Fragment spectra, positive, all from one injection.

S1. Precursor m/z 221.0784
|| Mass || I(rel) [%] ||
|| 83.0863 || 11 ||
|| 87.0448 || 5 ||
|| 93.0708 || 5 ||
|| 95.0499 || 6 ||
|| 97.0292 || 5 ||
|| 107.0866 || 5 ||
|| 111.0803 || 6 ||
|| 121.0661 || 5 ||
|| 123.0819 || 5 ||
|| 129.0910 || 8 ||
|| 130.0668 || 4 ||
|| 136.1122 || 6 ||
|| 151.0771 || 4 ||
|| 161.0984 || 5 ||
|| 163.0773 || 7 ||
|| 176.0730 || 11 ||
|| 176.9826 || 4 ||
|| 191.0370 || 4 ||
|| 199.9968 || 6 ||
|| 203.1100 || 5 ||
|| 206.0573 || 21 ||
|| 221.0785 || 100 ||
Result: Composition C10H14NaO4+; not identified further. Another ion of the same compound would help confirm this. Observed at 1.7 min.

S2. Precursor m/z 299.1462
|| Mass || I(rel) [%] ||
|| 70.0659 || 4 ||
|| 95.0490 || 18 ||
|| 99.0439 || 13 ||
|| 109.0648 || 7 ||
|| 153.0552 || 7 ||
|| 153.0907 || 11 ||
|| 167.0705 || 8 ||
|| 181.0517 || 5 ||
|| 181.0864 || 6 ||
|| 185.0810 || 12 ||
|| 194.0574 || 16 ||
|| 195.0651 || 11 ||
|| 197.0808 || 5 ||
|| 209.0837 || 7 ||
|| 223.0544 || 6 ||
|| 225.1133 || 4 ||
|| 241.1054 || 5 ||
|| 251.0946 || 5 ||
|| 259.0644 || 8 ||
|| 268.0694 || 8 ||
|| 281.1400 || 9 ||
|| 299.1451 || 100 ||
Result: Small ions: 70.0659 C4H8N+. No formula scored well. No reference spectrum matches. Observed at 1.8 min.

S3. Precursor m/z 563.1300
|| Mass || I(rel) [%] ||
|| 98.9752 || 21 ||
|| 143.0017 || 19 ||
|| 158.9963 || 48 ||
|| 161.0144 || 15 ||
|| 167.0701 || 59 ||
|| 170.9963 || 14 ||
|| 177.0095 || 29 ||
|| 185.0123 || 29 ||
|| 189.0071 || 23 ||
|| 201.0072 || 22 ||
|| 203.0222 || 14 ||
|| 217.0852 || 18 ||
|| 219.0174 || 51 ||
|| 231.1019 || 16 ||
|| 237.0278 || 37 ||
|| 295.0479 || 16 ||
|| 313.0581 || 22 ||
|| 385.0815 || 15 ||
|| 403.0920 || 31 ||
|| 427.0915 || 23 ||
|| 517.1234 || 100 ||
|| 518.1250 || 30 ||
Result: Neutral losses: CH2O2 to 517.1234. No formula scored well. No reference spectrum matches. Observed at 1.7 min.

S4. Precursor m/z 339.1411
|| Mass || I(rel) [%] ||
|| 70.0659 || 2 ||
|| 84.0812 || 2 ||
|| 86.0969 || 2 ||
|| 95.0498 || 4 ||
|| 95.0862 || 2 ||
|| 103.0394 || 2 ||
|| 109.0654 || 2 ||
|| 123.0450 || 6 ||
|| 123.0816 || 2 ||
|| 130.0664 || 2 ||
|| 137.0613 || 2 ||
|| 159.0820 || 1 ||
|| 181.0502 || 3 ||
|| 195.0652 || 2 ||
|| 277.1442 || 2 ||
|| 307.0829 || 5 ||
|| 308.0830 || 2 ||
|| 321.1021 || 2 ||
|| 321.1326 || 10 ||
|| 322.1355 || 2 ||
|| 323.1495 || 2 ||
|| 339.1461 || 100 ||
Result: Small ions: 123.0450 C7H7O2+, 95.0498 C6H7O+, 86.0969 C5H12N+, 84.0812 C5H10N+, 70.0659 C4H8N+. No formula scored well. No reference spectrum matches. Observed at 1.8 min.

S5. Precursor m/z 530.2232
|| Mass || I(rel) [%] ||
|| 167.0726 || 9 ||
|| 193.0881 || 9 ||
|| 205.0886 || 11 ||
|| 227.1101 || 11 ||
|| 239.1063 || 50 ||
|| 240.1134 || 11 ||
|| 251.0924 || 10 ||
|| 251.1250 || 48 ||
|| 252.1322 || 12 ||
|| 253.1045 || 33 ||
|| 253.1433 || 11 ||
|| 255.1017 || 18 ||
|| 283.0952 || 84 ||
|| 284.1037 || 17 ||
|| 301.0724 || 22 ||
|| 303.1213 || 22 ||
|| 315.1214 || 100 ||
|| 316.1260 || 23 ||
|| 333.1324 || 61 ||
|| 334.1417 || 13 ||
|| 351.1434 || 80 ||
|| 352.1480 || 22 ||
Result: Peaks explained: 351.1434 C18H23O7+, 333.1324 C18H21O6+, 303.1213 C17H19O5+, 283.0952 C17H15O4+, 255.1017 C16H15O3+, 239.1063 C16H15O2+. Tentative composition C24H36NO12+. Confidence 0.59. Observed at 1.9 min.

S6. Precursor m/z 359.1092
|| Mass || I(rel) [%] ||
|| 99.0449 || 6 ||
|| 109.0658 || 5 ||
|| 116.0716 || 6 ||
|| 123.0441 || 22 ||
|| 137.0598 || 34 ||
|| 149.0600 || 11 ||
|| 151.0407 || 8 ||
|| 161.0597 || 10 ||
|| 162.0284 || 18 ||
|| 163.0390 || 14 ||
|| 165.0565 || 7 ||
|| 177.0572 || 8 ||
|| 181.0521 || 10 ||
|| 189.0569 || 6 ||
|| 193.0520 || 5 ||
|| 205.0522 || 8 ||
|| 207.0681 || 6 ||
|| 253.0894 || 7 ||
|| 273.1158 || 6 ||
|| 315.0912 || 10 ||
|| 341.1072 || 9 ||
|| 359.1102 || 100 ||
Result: Small ions: 116.0716 C5H10NO2+, 109.0658 C7H9O+, 99.0449 C5H7O2+. Tentative formulas, best first: C15H23N2O4S2+ 0.17. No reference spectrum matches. Observed at 1.9 min.

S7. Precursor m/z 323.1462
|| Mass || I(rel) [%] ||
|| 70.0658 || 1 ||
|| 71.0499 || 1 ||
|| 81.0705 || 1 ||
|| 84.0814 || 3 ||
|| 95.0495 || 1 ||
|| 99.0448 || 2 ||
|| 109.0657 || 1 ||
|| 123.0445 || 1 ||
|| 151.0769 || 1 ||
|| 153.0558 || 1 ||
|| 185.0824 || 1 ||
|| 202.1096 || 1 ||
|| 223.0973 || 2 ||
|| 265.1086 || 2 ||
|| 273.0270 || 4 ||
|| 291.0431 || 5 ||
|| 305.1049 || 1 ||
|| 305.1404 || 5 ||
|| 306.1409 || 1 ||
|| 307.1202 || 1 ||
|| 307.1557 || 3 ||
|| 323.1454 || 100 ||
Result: Small ions: 123.0445 C7H7O2+, 109.0657 C7H9O+, 99.0448 C5H7O2+, 84.0814 C5H10N+, 70.0658 C4H8N+. No formula scored well. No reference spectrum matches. Observed at 1.8 min.

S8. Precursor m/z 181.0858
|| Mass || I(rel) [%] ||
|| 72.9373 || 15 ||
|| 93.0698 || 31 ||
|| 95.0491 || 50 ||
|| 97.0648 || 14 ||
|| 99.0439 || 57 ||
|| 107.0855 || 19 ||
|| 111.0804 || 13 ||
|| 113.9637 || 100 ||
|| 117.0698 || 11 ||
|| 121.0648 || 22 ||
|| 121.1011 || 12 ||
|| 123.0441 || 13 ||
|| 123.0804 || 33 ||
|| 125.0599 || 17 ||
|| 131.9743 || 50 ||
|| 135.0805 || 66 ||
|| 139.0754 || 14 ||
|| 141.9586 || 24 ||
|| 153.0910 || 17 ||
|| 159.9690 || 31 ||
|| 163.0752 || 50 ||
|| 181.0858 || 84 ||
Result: Neutral losses: H2O to 163.0752, CO to 153.0910, C2H4O2 to 121.0648, C2H2O3 to 107.0855. Fragment formulas: 163.0752 C10H11O2+, 121.0648 C8H9O+, 107.0855 C8H11+, 99.0439 C5H7O2+, 95.0491 C6H7O+, 93.0698 C7H9+. Composition C10H13O3+; not identified further. Confidence 0.99. Observed at 1.7 min.

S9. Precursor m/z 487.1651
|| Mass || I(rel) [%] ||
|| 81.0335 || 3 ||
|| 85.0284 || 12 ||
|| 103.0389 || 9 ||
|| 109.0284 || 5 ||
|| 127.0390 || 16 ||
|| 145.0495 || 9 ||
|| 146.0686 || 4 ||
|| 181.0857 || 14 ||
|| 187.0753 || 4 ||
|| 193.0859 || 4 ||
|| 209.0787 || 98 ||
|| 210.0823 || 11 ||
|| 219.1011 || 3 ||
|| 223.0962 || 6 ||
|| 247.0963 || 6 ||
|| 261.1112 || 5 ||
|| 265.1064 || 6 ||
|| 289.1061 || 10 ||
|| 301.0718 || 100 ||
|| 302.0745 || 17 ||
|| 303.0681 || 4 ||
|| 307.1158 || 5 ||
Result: Small ions: 103.0389 C4H7O3+, 85.0284 C4H5O2+. No formula scored well. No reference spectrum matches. Observed at 1.9 min.

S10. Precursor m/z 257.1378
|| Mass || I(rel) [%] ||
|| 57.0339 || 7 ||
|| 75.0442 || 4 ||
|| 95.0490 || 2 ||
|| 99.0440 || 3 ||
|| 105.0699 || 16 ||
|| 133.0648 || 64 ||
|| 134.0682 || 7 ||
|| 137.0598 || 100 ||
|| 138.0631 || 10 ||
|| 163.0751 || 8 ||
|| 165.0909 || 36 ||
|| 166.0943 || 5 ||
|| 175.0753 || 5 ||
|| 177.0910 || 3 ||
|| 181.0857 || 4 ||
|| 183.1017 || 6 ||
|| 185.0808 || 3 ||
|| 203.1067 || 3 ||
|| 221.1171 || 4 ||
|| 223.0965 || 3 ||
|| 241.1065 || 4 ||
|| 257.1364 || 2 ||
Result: Peaks explained: 165.0909 C10H13O2+, 137.0598 C8H9O2+, 133.0648 C9H9O+. Tentatively 2-[4-(3-Hydroxypropyl)-2-methoxyphenoxy]-1,3-propanediol, COc1cc(CCCO)ccc1OC(CO)CO (C13H20O5, [M+H]+). Class: Phenol ethers. Confidence 0.63. Observed at 1.7 min.
Structure candidates for C13H20O5 [M+H]+, most likely first: 2-[4-(3-Hydroxypropyl)-2-methoxyphenoxy]-1,3-propanediol, COc1cc(CCCO)ccc1OC(CO)CO: 0.63; not listed: 0.37

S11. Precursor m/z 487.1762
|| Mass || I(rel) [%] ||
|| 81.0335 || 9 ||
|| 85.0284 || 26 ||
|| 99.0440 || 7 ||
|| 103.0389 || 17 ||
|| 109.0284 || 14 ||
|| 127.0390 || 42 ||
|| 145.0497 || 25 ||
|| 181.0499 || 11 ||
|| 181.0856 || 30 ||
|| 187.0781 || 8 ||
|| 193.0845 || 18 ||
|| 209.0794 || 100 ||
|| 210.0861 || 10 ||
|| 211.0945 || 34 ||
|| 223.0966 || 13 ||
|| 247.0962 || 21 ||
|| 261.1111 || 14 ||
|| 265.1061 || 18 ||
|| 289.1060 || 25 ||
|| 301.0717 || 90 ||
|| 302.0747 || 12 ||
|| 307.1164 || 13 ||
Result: Tentative composition C20H32NaO12+. Another ion of the same compound would help confirm this. Confidence 0.68. Observed at 1.9 min.

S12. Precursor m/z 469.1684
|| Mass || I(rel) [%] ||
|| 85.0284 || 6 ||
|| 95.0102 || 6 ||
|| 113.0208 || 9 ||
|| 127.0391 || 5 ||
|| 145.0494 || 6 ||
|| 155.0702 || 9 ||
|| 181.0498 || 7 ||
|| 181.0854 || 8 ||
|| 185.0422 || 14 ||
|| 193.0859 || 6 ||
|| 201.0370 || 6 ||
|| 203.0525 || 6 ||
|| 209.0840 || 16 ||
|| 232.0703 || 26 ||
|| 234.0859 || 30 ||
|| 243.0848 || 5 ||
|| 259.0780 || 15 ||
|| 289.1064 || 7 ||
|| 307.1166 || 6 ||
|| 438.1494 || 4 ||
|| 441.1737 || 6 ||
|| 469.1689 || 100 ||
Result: Neutral losses: CO to 441.1737, C6H10O5 to 307.1166, C6H12O6 to 289.1064. Main product ions: 259.0780 C9H16NaO7+, 185.0422 C6H10NaO5+, 155.0702 C8H11O3+, 113.0208 C3H6NaO3+. [M+Na]+ of C20H30O11; a weak lead is COc1cc(C=CCO)cc(OC)c1OC(CO)COC1OC(CO)C(O)C(O)C1O or something close to it. Confidence 0.51. Observed at 1.9 min.
Structure candidates for C20H30O11 [M+Na]+, most likely first: COc1cc(C=CCO)cc(OC)c1OC(CO)COC1OC(CO)C(O)C(O)C1O: 0.39; not listed: 0.61

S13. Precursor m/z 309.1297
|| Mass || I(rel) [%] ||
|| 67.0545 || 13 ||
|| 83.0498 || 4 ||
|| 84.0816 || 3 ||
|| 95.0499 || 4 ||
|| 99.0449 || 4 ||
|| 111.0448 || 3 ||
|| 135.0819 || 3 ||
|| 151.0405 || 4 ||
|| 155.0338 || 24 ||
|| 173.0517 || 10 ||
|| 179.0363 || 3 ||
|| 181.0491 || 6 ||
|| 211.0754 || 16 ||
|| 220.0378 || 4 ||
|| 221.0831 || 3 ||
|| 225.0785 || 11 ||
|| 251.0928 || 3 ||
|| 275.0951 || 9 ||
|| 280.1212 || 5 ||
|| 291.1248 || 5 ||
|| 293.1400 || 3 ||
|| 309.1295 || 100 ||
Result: Small ions: 99.0449 C5H7O2+, 95.0499 C6H7O+, 84.0816 C5H10N+, 83.0498 C5H7O+, 67.0545 C5H7+. No formula scored well. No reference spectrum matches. Observed at 1.8 min.

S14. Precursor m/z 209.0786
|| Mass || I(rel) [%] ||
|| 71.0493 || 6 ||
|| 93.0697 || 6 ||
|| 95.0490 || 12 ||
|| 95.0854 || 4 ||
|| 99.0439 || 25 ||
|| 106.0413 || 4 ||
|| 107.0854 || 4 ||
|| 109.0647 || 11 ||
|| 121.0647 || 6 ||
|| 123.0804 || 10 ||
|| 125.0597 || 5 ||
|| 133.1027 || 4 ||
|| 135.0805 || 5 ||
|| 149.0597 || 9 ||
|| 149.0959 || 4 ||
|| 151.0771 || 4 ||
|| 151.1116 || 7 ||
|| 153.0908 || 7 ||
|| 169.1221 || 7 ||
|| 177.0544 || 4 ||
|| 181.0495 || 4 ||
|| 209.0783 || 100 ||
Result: Small ions: 107.0854 C8H11+, 95.0854 C7H11+, 93.0697 C7H9+. No formula scored well. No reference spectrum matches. Observed at 1.9 min.

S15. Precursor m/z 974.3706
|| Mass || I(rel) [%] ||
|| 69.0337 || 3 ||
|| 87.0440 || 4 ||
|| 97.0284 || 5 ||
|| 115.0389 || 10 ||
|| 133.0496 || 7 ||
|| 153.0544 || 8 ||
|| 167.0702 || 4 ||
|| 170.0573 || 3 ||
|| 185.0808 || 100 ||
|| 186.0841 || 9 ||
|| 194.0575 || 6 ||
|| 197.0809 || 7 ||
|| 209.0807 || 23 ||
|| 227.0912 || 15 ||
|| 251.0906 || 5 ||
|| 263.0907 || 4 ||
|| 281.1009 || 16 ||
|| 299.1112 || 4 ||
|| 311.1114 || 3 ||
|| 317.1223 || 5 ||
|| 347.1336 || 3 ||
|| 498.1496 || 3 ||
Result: Tentative composition C40H64NO26+. Confidence 0.67. Observed at 1.7 min.

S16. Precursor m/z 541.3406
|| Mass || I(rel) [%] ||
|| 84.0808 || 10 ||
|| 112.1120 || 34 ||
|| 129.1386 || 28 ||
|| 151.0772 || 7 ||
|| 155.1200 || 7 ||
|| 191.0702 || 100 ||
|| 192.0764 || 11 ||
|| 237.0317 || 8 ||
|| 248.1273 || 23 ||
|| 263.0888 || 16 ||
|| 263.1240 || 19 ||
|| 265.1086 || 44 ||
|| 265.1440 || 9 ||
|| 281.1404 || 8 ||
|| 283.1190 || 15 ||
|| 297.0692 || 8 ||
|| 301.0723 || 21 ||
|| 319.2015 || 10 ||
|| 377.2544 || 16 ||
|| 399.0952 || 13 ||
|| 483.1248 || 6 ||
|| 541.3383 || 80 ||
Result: Ion C30H45N4O5+, likely [M+H]+ of C30H44N4O5; structure open. This scan alone may not settle the call. Confidence 0.83. Observed at 1.9 min.

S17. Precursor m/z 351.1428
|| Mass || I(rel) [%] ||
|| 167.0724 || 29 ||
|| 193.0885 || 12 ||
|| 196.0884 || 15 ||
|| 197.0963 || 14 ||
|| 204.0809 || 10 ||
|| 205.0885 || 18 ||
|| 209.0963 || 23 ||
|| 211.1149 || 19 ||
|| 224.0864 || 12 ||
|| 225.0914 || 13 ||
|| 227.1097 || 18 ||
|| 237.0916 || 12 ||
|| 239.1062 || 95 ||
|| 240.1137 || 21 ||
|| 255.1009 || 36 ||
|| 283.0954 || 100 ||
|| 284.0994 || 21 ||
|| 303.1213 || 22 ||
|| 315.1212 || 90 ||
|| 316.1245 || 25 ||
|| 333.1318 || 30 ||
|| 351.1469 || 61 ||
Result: Neutral losses: H2O to 333.1318, 2 H2O to 315.1212. No formula scored well. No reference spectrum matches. Observed at 1.8 min.

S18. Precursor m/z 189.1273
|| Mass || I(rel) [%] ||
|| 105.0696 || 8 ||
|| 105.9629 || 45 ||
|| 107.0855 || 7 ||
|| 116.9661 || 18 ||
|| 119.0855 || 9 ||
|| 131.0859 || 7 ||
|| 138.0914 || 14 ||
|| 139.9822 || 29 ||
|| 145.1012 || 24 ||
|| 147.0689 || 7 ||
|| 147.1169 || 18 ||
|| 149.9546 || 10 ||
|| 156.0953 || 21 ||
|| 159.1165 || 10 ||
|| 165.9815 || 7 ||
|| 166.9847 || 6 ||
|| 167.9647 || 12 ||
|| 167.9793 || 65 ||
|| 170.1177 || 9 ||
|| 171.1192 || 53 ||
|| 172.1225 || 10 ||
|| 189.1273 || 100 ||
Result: Neutral losses: CH2O to 159.1165, C2H2O to 147.1169. Fragments: 159.1165 C12H15+, 147.1169 C11H15+, 145.1012 C11H13+, 131.0859 C10H11+, 119.0855 C9H11+, 105.0696 C8H9+. Tentative composition C13H17O+. Much of the strong signal is not assigned to this ion. Observed at 1.8 min.

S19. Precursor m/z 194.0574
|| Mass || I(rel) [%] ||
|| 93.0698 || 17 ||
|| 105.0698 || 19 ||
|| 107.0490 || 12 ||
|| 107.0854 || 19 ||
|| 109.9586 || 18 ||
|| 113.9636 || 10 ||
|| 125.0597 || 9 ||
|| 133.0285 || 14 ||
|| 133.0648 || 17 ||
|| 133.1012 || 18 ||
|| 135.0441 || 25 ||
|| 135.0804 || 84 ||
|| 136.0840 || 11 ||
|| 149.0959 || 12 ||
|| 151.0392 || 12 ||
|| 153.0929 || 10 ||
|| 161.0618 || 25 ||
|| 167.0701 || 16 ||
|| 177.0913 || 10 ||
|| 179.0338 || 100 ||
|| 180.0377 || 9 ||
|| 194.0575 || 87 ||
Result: No formula scored well. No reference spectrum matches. Observed at 1.7 min.

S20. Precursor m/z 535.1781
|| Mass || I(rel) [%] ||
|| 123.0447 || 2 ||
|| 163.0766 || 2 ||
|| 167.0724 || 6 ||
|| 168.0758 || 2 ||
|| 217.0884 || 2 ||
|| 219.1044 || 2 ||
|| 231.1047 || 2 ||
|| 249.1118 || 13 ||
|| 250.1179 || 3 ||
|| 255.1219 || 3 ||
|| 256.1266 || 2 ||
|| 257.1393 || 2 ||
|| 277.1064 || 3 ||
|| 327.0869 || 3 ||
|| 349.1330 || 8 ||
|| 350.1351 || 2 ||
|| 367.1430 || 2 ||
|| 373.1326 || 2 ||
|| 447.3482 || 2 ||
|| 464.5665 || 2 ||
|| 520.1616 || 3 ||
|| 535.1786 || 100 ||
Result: Small ions: 123.0447 C7H7O2+. No formula scored well. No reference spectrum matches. Observed at 1.9 min.

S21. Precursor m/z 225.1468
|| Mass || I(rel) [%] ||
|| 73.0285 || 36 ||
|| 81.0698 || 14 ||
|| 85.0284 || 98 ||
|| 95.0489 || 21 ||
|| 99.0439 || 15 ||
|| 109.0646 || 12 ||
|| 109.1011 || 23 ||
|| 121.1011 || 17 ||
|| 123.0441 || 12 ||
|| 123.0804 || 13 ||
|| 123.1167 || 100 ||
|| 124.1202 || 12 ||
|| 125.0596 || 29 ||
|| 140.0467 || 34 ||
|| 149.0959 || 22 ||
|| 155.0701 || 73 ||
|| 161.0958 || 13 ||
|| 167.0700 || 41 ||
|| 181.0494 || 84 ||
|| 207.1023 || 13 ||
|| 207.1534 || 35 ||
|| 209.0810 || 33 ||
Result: Ion C13H21O3+, likely [M+H]+ of C13H20O3; structure open. This scan alone may not settle the call. Confidence 0.80. Observed at 1.8 min.

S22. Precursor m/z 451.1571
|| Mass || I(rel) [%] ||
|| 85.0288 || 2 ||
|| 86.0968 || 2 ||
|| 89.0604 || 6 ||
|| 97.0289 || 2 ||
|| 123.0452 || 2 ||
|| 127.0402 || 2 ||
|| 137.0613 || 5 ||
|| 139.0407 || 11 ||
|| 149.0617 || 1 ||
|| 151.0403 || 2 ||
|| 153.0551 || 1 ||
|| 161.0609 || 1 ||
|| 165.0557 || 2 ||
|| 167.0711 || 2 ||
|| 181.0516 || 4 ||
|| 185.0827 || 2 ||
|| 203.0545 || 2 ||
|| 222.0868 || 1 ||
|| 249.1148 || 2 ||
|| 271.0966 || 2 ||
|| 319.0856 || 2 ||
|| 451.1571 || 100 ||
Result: Small ions: 123.0452 C7H7O2+, 97.0289 C5H5O2+, 89.0604 C4H9O2+, 86.0968 C5H12N+, 85.0288 C4H5O2+. No formula scored well. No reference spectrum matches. Observed at 1.8 min.

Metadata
Organism or sample type: Homo sapiens
Mass spectrometer: Q Exactive
Preparation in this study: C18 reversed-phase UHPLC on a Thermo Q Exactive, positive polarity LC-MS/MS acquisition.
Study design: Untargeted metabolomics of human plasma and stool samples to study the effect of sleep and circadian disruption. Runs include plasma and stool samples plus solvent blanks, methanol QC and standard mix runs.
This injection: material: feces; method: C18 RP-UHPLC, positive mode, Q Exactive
Dataset: ONR HumanStudy
